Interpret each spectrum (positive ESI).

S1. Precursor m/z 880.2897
109.028 <11.32> (C6H5O2+),
127.039 <8.45> (C6H7O3+),
145.029 <15.84> (C9H5O2+),
169.050 <18.71> (C8H9O4+),
177.055 <100.00> (C10H9O3+),
345.097 <4.62> (C18H17O7+)
Interpretation: [M+NH4]+ of C40H46O21; a weak lead is COc1cc(C=CC(=O)OCC2OC(COC(C)=O)(OC3OC(COC(C)=O)C(O)C(OC(C)=O)C3OC(C)=O)C(OC(=O)C=Cc3ccc(O)c(OC)c3)C2O)ccc1O or something close to it. Likely class: Carboxylic acids and derivatives. Elutes at 250 s.
Candidates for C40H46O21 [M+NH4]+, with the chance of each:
  30% COc1cc(C=CC(=O)OCC2OC(COC(C)=O)(OC3OC(COC(C)=O)C(OC(C)=O)C(O)C3OC(C)=O)C(OC(=O)C=Cc3ccc(O)c(OC)c3)C2O)ccc1O
  19% COc1cc(C=CC(=O)OCC2OC(COC(C)=O)(OC3OC(COC(C)=O)C(O)C(OC(C)=O)C3OC(C)=O)C(OC(=O)C=Cc3ccc(O)c(OC)c3)C2O)ccc1O
  9% COc1cc(C=CC(=O)OCC2OC(COC(C)=O)(OC3OC(COC(C)=O)C(OC(C)=O)C(OC(C)=O)C3O)C(OC(=O)C=Cc3ccc(O)c(OC)c3)C2O)ccc1O
  42% other

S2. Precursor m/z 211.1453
76.004 <3.66>,
80.948 <27.00>,
86.097 <63.53> (C5H12N+),
98.060 <15.81> (C5H8NO+),
99.051 <3.48>,
138.128 <4.73> (C9H16N+ (loss of C2H3NO2)),
179.965 <3.52>,
183.150 <7.15> (C10H19N2O+ (loss of CO)),
211.144 <100.00> (C11H19N2O2+ (precursor))
Interpretation: [M+H]+ of C11H18N2O2; a weak lead is Cyclo(proline-leucine), CC(C)CC1NC(=O)C2CCCN2C1=O or something close to it. Likely class: Carboxylic acids and derivatives. Elutes at 254 s.
Candidates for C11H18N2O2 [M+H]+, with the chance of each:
  43% Cyclo(proline-leucine), CC(C)CC1NC(=O)C2CCCN2C1=O
  57% other

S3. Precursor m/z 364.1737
162.128 <18.71> (C11H16N+),
193.898 <3.33>,
199.865 <3.29>,
215.791 <3.21>,
246.955 <3.54>,
304.151 <27.22> (C15H23NNaO4+ (loss of C2H4O2)),
326.190 <3.06>,
364.174 <100.00> (C17H27NNaO6+ (precursor))
Interpretation: Tentative composition C17H27NNaO6+. Elutes at 255 s.

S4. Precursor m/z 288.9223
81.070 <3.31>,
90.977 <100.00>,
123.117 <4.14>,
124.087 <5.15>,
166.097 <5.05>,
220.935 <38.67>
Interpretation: Likely inorganic or metal-containing ion. Elutes at 256 s.

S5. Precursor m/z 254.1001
87.044 <62.99> (C4H7O2+),
101.060 <9.69> (C5H9O2+),
172.097 <100.00> (C8H14NO3+ (loss of C2H3NaO2)),
186.113 <15.72> (C9H16NO3+ (loss of CHNaO2)),
194.079 <6.18> (C8H13NNaO3+ (loss of C2H4O2)),
254.100 <17.46> (C10H17NNaO5+ (precursor))
Interpretation: [M+Na]+ of C10H17NO5; best candidate, uncertain: 2-[acetyl(2-acetyloxyethyl)amino]ethyl acetate, CC(=O)OCCN(CCOC(C)=O)C(C)=O. Elutes at 258 s.
Candidates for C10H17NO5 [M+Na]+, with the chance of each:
  65% 2-[acetyl(2-acetyloxyethyl)amino]ethyl acetate, CC(=O)OCCN(CCOC(C)=O)C(C)=O
  35% other

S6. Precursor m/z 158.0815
86.060 <31.42> (C4H8NO+ (loss of C3H4O2)),
87.044 <86.38> (C4H7O2+ (loss of C3H5NO)),
97.008 <10.14>,
102.091 <23.78> (C5H12NO+ (loss of C2O2)),
106.992 <8.65>,
112.076 <14.12> (C6H10NO+ (loss of CH2O2)),
125.002 <15.84>,
158.081 <100.00> (C7H12NO3+ (precursor))
Interpretation: Tentative composition C7H12NO3+. Elutes at 262 s.

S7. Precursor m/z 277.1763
87.044 <67.09> (C4H7O2+),
88.870 <3.07>,
172.097 <100.00> (C8H14NO3+),
202.021 <3.27>,
246.861 <3.58>,
277.178 <12.55> (C12H25N2O5+ (precursor))
Interpretation: Tentative composition C12H25N2O5+. This scan alone may not settle the call. Elutes at 263 s.

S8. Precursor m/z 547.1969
119.049 <10.31> (C8H7O+),
147.044 <100.00> (C9H7O2+),
167.070 <6.65> (C9H11O3+),
231.102 <3.67>,
291.100 <7.30>,
351.123 <8.76> (C21H19O5+),
368.124 <6.43>,
383.149 <42.24> (C22H23O6+)
Interpretation: Ion C31H31O9+, likely [M+H]+ of C31H30O9; structure open. Elutes at 264 s.

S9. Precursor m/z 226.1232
84.960 <7.57>,
91.054 <100.00> (C7H7+),
143.997 <4.53>,
148.076 <8.23> (C9H10NO+ (loss of C6H6)),
158.081 <61.91>,
162.007 <9.97>,
181.101 <8.67> (C14H13+ (loss of CH3NO)),
226.123 <13.84> (C15H16NO+ (precursor))
Interpretation: Tentative composition C15H16NO+. Elutes at 265 s.

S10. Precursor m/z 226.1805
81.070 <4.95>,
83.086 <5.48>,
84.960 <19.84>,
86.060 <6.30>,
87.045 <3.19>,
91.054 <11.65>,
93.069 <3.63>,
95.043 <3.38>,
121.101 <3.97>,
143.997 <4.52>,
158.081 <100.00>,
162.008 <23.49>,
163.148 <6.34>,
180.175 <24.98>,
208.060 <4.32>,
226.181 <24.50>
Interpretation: Tentative composition C13H24NO2+. This spectrum alone may not be enough to confirm it. Some main peaks are unassigned, so the spectrum may be mixed. Elutes at 269 s.

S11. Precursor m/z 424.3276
81.070 <6.34> (C6H9+),
90.977 <5.52>,
97.065 <4.37> (C6H9O+),
99.080 <30.22> (C6H11O+),
115.075 <38.18> (C6H11O2+),
117.091 <19.08> (C6H13O2+),
157.122 <100.00> (C9H17O2+),
175.133 <4.90> (C9H19O3+),
215.165 <5.87> (C12H23O3+),
220.934 <6.75>,
356.070 <3.19>,
407.301 <5.90> (C21H43O7+ (loss of NH3))
Interpretation: [M+NH4]+ of C21H42O7; best candidate, uncertain: C=CCOCC(C)OCC(C)OCC(C)OCC(C)OCC(C)OCC(C)O. Likely class: Organooxygen compounds. Elutes at 270 s.
Candidates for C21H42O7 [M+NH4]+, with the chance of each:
  63% C=CCOCC(C)OCC(C)OCC(C)OCC(C)OCC(C)OCC(C)O
  37% other

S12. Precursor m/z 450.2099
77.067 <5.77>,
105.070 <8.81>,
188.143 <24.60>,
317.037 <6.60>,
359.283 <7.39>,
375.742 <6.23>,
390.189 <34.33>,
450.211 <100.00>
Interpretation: Neutral losses: C2H4O2 to 390.189. Fragments with one fitting formula: 105.070 C8H9+. Ranked ion formulas (unconfirmed): C21H33NNaO8+ (58% of fragment height). Elutes at 270 s.

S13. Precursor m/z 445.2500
94.889 <4.46>,
105.070 <34.28> (C8H9+),
133.065 <10.91> (C9H9O+),
161.134 <5.29>,
188.143 <100.00> (C13H18N+),
250.118 <4.85>
Interpretation: Tentative composition C28H33N2O3+. Elutes at 271 s.

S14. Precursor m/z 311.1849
111.044 <3.51>,
153.054 <7.65> (C8H9O3+),
181.049 <4.94> (C9H9O4+),
181.123 <3.48>,
191.107 <4.15> (C12H15O2+),
209.117 <100.00> (C12H17O3+),
237.112 <81.93> (C13H17O4+ (loss of C4H10O)),
255.123 <14.71> (C13H19O5+ (loss of C4H8)),
293.174 <5.81> (C17H25O4+ (loss of H2O)),
311.185 <5.00> (C17H27O5+ (precursor))
Interpretation: Ion C17H27O5+, likely [M+H]+ of C17H26O5; structure open. Elutes at 273 s.

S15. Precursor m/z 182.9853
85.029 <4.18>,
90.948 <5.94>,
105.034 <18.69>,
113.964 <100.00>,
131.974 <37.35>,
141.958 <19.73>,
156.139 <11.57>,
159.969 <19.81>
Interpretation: Likely inorganic or metal-containing ion. Elutes at 275 s.

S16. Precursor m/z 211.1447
80.948 <24.90>,
86.097 <56.49> (C5H12N+),
95.085 <4.12> (C7H11+),
98.060 <16.92> (C5H8NO+),
183.149 <7.48> (C10H19N2O+ (loss of CO)),
211.144 <100.00> (C11H19N2O2+ (precursor))
Interpretation: [M+H]+ of C11H18N2O2; a weak lead is Cyclo(proline-leucine), CC(C)CC1NC(=O)C2CCCN2C1=O or something close to it. Likely class: Carboxylic acids and derivatives. Elutes at 275 s.
Candidates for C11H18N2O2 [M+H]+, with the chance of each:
  44% Cyclo(proline-leucine), CC(C)CC1NC(=O)C2CCCN2C1=O
  56% other

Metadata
Source: Zea mays
Acquired on: Q-Exactive
Preparation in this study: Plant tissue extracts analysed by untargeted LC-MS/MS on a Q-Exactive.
Treatment: uninoculated control
Material: root
Time: time point T4
Study: Corn Time Laps II
MassIVE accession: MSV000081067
